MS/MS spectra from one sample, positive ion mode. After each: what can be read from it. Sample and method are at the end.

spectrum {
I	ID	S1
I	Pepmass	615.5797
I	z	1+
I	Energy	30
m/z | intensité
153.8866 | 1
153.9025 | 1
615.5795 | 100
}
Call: The ion is C38H76N2NaO2+. This ion alone may not settle the call. Retention time: 7.1 min.

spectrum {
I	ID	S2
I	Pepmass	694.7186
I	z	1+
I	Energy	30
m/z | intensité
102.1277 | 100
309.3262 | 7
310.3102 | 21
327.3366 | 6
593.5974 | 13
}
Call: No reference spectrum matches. Ranked ion formulas (unconfirmed): C44H92N3O2+ 0.78. Small ions: 102.1277 C6H16N+. Retention time: 7.1 min.

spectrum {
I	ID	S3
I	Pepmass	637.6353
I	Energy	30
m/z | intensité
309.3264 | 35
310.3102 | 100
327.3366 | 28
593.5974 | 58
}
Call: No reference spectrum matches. Ranked ion formulas (unconfirmed): C39H81N4O2+ 0.55. Top candidate: [M+H]+ of C39H80N4O2. Retention time: 7.1 min.

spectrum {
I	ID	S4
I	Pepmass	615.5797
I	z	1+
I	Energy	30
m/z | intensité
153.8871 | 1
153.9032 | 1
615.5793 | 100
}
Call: The ion is C38H76N2NaO2+. This ion alone may not settle the call. Retention time: 7.1 min.

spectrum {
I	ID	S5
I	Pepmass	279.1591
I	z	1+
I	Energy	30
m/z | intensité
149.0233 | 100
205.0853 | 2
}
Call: Tentatively Dibutyl phthalate, CCCCOC(=O)c1ccccc1C(=O)OCCCC or a related isomer (C16H22O4, [M+H]+). (p = 0.57). Retention time: 7.1 min.
Chance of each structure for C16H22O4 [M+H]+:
Dibutyl phthalate, CCCCOC(=O)c1ccccc1C(=O)OCCCC, p=44%
Diisobutyl phthalate, CC(C)COC(=O)c1ccccc1C(=O)OCC(C)C, p=5%
Octyl hydrogen phthalate, CCCCCCCCOC(=O)c1ccccc1C(=O)O, p=4%
other, p=47%

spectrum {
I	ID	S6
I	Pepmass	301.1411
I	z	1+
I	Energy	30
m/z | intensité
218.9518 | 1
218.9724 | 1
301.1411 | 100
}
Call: The ion is C16H22NaO4+. This ion alone may not settle the call. Retention time: 7.2 min.

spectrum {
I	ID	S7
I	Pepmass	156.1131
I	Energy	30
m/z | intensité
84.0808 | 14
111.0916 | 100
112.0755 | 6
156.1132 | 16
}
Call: Likely formula C7H13N3O ([M+H]+, ion C7H14N3O+). (p = 0.71). Retention time: 7.2 min.

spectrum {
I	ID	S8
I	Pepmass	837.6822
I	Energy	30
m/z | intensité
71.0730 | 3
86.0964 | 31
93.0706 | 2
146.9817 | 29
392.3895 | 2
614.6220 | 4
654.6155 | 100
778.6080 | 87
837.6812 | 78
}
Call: Fragment formulas: 778.6080 C44H86NNaO6P+, 654.6155 C42H81NNaO2+. Probably SM 42:1;O2, C47H95N2O6P, as [M+Na]+. (p = 0.84). Retention time: 7.2 min.

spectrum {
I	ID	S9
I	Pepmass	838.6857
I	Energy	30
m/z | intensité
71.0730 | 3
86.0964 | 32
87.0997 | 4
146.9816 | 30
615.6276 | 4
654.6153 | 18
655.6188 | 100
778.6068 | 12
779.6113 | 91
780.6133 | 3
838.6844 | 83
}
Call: Probably SM 42:1;O2, C47H95N2O6P, as [M+Na]+. The selected precursor is its M+1 isotope peak. (p = 0.78). Retention time: 7.2 min.

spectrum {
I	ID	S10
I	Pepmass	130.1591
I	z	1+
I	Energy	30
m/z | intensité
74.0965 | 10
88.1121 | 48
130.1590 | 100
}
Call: The ion is C8H20N+. (p = 1.00). Retention time: 7.2 min.

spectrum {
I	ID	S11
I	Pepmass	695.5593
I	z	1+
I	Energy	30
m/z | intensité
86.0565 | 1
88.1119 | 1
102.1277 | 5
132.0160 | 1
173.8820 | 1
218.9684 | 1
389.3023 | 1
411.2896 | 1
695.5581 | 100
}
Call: Best ion formula, uncertain: C43H76NaO5+. This scan alone may not settle the call. Retention time: 7.3 min.

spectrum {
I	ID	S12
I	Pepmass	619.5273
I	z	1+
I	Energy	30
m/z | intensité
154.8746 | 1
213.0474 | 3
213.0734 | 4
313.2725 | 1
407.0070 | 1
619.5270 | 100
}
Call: The ion is C37H72NaO5+. This scan alone may not settle the call. Retention time: 7.3 min.

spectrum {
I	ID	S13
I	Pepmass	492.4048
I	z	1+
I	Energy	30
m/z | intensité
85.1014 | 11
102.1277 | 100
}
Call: Best ion formula, uncertain: C30H54NO4+. (p = 0.66). Retention time: 7.4 min.

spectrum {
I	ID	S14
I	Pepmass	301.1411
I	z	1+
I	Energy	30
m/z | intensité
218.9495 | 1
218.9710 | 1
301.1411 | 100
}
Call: The ion is C16H22NaO4+. This ion alone may not settle the call. Retention time: 7.4 min.

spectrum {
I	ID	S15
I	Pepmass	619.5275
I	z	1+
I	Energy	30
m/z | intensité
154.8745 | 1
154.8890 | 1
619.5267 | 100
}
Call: The ion is C37H72NaO5+. This scan alone may not settle the call. Retention time: 7.4 min.

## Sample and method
Organism or sample type: Homo sapiens
MS platform: Thermo Q Exactive HF hybrid Orbitrap
Treatment: fatty acid supplementation
Material: iPSC-derived cardiomyocytes
Time: 12 days
Method: reversed phase C18, positive mode
Genotype: wild type
Mass range: lowmz
Study: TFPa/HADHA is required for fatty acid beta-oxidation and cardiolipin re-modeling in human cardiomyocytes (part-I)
